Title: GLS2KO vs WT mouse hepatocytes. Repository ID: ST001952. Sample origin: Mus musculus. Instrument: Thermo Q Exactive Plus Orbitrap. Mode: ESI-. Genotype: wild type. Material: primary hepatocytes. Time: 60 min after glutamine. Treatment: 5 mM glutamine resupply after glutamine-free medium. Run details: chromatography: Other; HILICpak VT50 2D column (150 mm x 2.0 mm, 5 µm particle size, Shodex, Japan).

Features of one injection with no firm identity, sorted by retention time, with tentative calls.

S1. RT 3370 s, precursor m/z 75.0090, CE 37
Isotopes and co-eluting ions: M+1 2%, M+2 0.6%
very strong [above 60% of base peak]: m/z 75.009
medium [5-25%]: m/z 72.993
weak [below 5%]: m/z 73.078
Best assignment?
Best ion formula, uncertain: C2H3O3-. May be an in-source fragment.

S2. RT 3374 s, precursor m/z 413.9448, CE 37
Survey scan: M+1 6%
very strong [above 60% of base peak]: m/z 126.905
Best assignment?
Reads as inorganic or metal-containing ion. Estimated probability 0.65.

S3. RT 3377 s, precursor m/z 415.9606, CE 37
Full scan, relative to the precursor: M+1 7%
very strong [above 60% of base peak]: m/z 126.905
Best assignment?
Reads as inorganic or metal-containing ion. Estimated probability 0.65.

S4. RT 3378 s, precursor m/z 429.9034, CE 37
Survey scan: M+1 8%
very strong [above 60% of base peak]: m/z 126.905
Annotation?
Reads as inorganic or metal-containing ion. Estimated probability 0.65.

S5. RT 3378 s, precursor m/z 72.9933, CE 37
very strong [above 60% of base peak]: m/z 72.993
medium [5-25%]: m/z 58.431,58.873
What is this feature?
Best ion formula, uncertain: C2HO3-. May be an in-source fragment.

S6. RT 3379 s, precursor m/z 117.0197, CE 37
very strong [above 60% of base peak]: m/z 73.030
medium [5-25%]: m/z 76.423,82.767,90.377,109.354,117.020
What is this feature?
Mass differences fit CO2 to 73.030. Composition C4H5O4-; not identified further. A better scan would help confirm this. Estimated probability 0.98. The spectrum may be mixed.

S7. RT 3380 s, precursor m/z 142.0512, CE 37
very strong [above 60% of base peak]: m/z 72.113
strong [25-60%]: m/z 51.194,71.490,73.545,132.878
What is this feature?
Composition C6H8NO3-; not identified further. A better scan would help confirm this. Much of the strong signal is not assigned to this ion.

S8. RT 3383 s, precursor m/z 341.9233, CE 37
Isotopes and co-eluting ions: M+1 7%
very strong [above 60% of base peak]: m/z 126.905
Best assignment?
Reads as inorganic or metal-containing ion. Estimated probability 0.65.

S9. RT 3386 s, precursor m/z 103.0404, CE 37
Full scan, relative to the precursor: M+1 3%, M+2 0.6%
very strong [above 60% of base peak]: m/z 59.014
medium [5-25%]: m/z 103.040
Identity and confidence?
Composition C4H7O3-; not identified further. A better scan would help confirm this. Estimated probability 0.98.

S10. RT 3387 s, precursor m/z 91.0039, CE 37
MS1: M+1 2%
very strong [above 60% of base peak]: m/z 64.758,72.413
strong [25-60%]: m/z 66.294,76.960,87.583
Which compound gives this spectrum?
Best ion formula, uncertain: C2H3O4-. A better scan would help confirm this. Much of the strong signal is not assigned to this ion.

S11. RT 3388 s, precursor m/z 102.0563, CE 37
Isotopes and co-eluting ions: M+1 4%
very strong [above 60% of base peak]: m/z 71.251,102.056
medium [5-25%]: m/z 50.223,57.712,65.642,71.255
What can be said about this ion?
Best ion formula, uncertain: C4H8NO2-. May be an in-source fragment. Much of the strong signal is not assigned to this ion.

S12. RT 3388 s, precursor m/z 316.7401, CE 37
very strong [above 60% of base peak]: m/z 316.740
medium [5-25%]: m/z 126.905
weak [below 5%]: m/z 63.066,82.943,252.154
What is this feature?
Reads as inorganic or metal-containing ion. Estimated probability 0.65.

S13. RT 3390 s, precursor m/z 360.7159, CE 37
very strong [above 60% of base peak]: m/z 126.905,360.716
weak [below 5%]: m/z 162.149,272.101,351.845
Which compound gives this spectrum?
Reads as inorganic or metal-containing ion. Estimated probability 0.65.

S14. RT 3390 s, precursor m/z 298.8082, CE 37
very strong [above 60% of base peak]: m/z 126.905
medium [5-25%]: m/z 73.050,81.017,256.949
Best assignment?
Reads as inorganic or metal-containing ion. Estimated probability 0.65.

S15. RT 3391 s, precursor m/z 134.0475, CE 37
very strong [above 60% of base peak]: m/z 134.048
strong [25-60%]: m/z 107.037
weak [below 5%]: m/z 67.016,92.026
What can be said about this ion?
Mass differences fit HCN to 107.037. Fragments: 107.037 C4H3N4-, 92.026 C4H2N3-. Tentatively Adenine, Nc1nc[nH]c2ncnc1-2 (C5H5N5, [M-H]-). Estimated probability 0.60.
Candidates for C5H5N5 [M-H]-, with the chance of each: Adenine, Nc1nc[nH]c2ncnc1-2 0.60; 1H-Pyrazolo[3,4-d]pyrimidin-4-amine, Nc1ncnc2[nH]ncc12 0.15; not listed 0.25

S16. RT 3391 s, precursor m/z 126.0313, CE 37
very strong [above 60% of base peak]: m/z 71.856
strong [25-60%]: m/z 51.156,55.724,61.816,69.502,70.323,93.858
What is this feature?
Best ion formula, uncertain: C4H4N3O2-. Another ion of the same compound would help confirm this. Much of the strong signal is not assigned to this ion. The spectrum may be mixed.
